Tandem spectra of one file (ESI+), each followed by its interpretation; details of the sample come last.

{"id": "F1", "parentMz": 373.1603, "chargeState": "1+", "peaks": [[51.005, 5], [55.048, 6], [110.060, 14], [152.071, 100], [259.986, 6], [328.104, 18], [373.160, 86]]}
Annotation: Losses from the precursor: C2H7N to 328.104. Tentative formulas, best first: C16H25N2O8+, score 0.55. If right, neutral C16H24N2O8, [M+H]+. Assuming C16H25N2O8+: assigned ions: 328.104 C14H18NO8+, 152.071 C8H10NO2+, 110.060 C6H8NO+. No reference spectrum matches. Eluted at 3.6 min.

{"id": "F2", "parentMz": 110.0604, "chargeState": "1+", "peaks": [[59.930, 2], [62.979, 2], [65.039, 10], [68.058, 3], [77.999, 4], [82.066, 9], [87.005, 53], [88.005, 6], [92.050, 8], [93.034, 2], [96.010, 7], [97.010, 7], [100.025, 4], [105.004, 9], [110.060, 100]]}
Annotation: Ion formula probably C6H8NO+. Eluted at 3.6 min.

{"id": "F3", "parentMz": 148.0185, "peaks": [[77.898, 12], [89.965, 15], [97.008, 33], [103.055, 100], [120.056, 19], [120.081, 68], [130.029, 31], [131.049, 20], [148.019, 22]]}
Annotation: No formula scored well. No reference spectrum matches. Eluted at 3.9 min.

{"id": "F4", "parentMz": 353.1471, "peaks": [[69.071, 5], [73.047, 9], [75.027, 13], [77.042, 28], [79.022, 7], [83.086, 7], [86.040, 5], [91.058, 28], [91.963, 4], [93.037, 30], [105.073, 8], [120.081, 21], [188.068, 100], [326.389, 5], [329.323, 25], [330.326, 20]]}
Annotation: Ion formula probably C18H22N2NaO4+. Eluted at 3.9 min.

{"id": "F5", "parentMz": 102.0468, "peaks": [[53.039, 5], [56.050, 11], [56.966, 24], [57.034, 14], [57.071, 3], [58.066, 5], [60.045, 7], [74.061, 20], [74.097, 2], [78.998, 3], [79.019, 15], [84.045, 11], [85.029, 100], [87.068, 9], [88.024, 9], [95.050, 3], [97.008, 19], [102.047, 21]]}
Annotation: No formula scored well. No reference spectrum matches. Eluted at 3.9 min.

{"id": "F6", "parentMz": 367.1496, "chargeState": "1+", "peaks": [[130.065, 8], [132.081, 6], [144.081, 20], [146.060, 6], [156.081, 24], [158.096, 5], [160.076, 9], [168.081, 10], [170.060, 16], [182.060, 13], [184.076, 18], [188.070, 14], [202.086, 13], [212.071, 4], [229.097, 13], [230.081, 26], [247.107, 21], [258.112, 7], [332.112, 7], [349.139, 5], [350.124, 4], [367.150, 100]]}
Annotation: Possibly a dimer of the ion at 184.076. Losses from the precursor: NH3 to 350.124. Fragments with one fitting formula: 156.081 C11H10N+, 144.081 C10H10N+, 132.081 C9H10N+, 130.065 C9H8N+. Often a marker: 130.065 (indole methylene); isomers are possible. No formula scored well. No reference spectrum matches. Eluted at 4.0 min.

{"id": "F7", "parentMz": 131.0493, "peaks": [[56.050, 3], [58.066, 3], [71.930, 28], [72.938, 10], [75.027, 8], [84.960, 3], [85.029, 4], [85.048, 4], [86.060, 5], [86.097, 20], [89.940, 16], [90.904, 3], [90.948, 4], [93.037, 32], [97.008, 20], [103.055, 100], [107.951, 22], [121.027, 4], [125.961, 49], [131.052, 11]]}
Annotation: Losses from the precursor: CO to 103.055. Fragments with one fitting formula: 103.055 C8H7+. No formula scored well. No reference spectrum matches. Eluted at 4.1 min.

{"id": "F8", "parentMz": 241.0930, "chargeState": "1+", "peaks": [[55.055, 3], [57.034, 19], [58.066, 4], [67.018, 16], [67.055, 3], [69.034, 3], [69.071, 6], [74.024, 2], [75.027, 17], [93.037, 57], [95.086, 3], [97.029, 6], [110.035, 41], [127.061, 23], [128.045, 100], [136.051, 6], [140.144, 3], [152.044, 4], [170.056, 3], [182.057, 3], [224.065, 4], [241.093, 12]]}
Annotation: Likely formula C9H12N4O4 ([M+H]+, ion C9H13N4O4+). Eluted at 4.1 min.
Assigned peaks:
  m/z 57.034 C3H5O+
  m/z 67.018 C4H3O+
  m/z 69.071 C5H9+
  m/z 97.029 C5H5O2+
  m/z 110.035 C4H4N3O+
  m/z 127.061 C4H7N4O+
  m/z 128.045 C4H6N3O2+
  m/z 136.051 C6H6N3O+
  m/z 241.093 C9H13N4O4+ (precursor)
Candidates, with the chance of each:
  Acadesine, NC(=O)c1ncn(C2OC(CO)C(O)C2O)c1N as [M+H-H2O]+, p=0.08
  NC(=O)c1ncn(C2=CC(O)C(CO)O2)c1N as [M+H]+ (in silico), p=0.05
  NC(=O)c1ncn(C2OC(CO)C3OC32)c1N as [M+H]+ (in silico), p=0.03
  not listed, p=0.84

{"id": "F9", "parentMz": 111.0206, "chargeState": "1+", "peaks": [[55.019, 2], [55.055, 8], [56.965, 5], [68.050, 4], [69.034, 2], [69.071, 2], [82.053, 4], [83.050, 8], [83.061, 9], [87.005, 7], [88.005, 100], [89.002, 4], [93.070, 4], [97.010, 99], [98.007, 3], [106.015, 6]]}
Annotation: No formula scored well. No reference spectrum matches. Eluted at 4.1 min.

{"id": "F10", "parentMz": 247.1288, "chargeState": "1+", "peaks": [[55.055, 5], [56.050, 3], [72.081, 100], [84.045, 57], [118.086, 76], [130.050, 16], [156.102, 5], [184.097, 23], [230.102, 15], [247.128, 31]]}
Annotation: Likely gamma-glutamylvaline, CC(C)C(NC(=O)CCC(N)C(=O)O)C(=O)O (C10H18N2O5, [M+H]+). Class: Carboxylic acids and derivatives. Eluted at 4.2 min.
Assigned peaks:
  m/z 55.055 C4H7+
  m/z 72.081 C4H10N+ valine immonium
  m/z 84.045 C4H6NO+
  m/z 118.086 C5H12NO2+
  m/z 130.050 C5H8NO3+
  m/z 156.102 C8H14NO2+ (C2H5NO3 lost)
  m/z 184.097 C9H14NO3+ (CH5NO2 lost)
  m/z 247.128 C10H19N2O5+ (precursor)
Candidates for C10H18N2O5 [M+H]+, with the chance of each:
  gamma-glutamylvaline, CC(C)C(NC(=O)CCC(N)C(=O)O)C(=O)O, p=0.71
  2-amino-5-[[(1S)-1-carboxybutyl]amino]-5-oxopentanoic acid, CCCC(NC(=O)CCC(N)C(=O)O)C(=O)O, p=0.04
  not listed, p=0.25

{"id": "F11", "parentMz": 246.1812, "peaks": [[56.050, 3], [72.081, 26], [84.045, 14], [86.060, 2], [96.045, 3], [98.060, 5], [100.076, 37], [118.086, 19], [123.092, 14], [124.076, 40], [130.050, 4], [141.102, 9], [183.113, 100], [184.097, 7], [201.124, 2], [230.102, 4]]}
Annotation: Ion formula probably C11H24N3O3+. Another ion of the same compound would help confirm this. Eluted at 4.2 min.
Assigned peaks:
  m/z 72.081 C4H10N+
  m/z 84.045 C4H6NO+
  m/z 98.060 C5H8NO+
  m/z 100.076 C5H10NO+
  m/z 118.086 C5H12NO2+
  m/z 123.092 C7H11N2+
  m/z 124.076 C7H10NO+
  m/z 130.050 C5H8NO3+
  m/z 141.102 C7H13N2O+
  m/z 183.113 C9H15N2O2+ (C2H9NO lost)

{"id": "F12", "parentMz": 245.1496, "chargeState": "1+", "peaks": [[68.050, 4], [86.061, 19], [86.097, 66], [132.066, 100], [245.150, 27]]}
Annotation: [M+H]+ of C11H20N2O4; probably CC(C)CC(N)C(=O)N1CC(O)CC1C(=O)O or a near isomer. Class: Carboxylic acids and derivatives. Eluted at 4.2 min.
Assigned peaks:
  m/z 86.061 C4H8NO+
  m/z 86.097 C5H12N+
  m/z 132.066 C5H10NO3+
  m/z 245.150 C11H21N2O4+ (precursor)
Candidates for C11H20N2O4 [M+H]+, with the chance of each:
  CC(C)CC(N)C(=O)N1CC(O)CC1C(=O)O, p=0.70
  isoleucyl-hydroxyproline, CCC(C)C(N)C(=O)N1CC(O)CC1C(=O)O, p=0.13
  not listed, p=0.17

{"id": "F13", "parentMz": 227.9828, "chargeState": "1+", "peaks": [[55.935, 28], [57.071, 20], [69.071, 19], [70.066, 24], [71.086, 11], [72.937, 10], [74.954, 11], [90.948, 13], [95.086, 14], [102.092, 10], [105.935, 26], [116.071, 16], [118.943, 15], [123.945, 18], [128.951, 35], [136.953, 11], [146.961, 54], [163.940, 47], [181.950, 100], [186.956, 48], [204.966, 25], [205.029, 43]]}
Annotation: Reads as inorganic or metal-containing ion. Eluted at 4.2 min.

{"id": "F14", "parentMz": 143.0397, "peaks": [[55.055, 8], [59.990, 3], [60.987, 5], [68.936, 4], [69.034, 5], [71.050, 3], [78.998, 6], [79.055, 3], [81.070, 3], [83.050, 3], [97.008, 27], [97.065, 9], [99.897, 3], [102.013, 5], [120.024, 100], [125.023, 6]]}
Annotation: Fragments with one fitting formula: 97.065 C6H9O+, 55.055 C4H7+. No formula scored well. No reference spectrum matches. Eluted at 4.2 min.

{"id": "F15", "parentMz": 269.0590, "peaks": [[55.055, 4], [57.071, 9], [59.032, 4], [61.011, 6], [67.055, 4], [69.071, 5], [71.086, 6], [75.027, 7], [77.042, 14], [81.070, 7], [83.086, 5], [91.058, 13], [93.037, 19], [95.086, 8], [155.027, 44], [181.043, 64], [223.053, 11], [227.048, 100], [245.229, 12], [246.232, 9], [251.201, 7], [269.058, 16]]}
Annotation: Likely formula C11H12N2O4S ([M+H]+, ion C11H13N2O4S+). Eluted at 4.3 min.
Assigned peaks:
  m/z 55.055 C4H7+
  m/z 57.071 C4H9+
  m/z 61.011 C2H5S+
  m/z 67.055 C5H7+
  m/z 69.071 C5H9+
  m/z 75.027 C3H7S+
  m/z 77.042 C3H9S+
  m/z 81.070 C6H9+
  m/z 93.037 C3H9OS+
  m/z 95.086 C7H11+
  m/z 155.027 C6H7N2OS+
  m/z 181.043 C8H9N2OS+ (C3H4O3 lost)
  m/z 269.058 C11H13N2O4S+ (precursor)

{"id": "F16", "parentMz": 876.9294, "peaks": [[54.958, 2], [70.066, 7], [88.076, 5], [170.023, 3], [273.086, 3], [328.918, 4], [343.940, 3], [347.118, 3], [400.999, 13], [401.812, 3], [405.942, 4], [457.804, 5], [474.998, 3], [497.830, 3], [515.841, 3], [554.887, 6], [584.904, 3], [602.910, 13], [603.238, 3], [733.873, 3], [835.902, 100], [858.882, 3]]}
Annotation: Fragments with one fitting formula: 88.076 C4H10NO+, 70.066 C4H8N+. No formula scored well. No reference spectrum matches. Eluted at 4.3 min.

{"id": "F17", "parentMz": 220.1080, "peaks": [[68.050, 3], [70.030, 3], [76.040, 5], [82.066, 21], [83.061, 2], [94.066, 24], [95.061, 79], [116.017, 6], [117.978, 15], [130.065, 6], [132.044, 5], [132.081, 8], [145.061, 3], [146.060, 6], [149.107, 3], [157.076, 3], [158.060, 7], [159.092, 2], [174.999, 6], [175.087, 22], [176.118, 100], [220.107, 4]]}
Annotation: Likely formula C11H13N3O2 ([M+H]+, ion C11H14N3O2+). Eluted at 4.3 min.
Assigned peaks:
  m/z 76.040 C2H6NO2+
  m/z 82.066 C5H8N+
  m/z 94.066 C6H8N+
  m/z 95.061 C5H7N2+
  m/z 130.065 C9H8N+ (C2H6N2O2 lost)
  m/z 132.044 C8H6NO+ (C3H8N2O lost)
  m/z 132.081 C9H10N+ (C2H4N2O2 lost)
  m/z 146.060 C9H8NO+ (C2H6N2O lost)
  m/z 158.060 C10H8NO+ (CH6N2O lost)
  m/z 175.087 C10H11N2O+ (CH3NO lost)
  m/z 176.118 C10H14N3+ (CO2 lost)
  m/z 220.107 C11H14N3O2+ (precursor)

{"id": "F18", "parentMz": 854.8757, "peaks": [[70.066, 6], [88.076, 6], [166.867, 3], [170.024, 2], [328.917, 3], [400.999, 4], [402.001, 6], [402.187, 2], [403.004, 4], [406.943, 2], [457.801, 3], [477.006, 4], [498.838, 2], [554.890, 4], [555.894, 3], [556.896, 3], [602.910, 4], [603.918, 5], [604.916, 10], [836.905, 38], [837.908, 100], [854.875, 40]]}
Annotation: Fragments with one fitting formula: 88.076 C4H10NO+, 70.066 C4H8N+. No formula scored well. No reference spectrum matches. Eluted at 4.4 min.

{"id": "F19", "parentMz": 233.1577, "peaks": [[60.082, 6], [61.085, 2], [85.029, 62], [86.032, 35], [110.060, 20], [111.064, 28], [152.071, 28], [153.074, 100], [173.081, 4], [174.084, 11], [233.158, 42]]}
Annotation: The ion is C11H22NO4+. What was isolated is the M+1 isotope of that ion. Eluted at 4.5 min.

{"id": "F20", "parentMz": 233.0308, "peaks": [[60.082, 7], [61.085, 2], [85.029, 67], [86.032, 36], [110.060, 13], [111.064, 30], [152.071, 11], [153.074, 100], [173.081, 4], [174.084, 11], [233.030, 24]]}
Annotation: The ion is C8H10NO5S+. What was isolated is the M+1 isotope of that ion. Eluted at 4.5 min.

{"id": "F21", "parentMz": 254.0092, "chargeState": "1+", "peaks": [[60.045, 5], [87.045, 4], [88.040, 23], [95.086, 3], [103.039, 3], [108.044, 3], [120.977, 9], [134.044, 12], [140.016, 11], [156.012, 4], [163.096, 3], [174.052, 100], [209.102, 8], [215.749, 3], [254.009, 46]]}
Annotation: Likely Paracetamol sulfate, CC(=O)Nc1ccc(OS(=O)(=O)O)cc1 (C8H9NO5S, [M+Na]+). Class: Organic sulfuric acids and derivatives. Eluted at 4.5 min.
Assigned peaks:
  m/z 60.045 C2H6NO+
  m/z 88.040 C3H6NO2+
  m/z 140.016 C6H6NOS+
  m/z 174.052 C8H9NNaO2+ (SO3 lost)
  m/z 254.009 C8H9NNaO5S+ (precursor)
Candidates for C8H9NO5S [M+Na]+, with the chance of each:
  Paracetamol sulfate, CC(=O)Nc1ccc(OS(=O)(=O)O)cc1, p=0.84
  not listed, p=0.16

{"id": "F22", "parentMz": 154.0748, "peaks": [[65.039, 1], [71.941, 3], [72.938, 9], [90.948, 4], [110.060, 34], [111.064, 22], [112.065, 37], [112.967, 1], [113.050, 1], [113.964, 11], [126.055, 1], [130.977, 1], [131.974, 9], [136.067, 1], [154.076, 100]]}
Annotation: Losses from the precursor: C2H2O to 112.065. Fragments with one fitting formula: 110.060 C6H8NO+. No formula scored well. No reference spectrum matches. Eluted at 4.6 min.

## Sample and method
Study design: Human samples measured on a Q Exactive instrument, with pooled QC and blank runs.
This injection: run type: pooled QC; method: Q Exactive
Study: data grenoble-08-06-2020-blabla
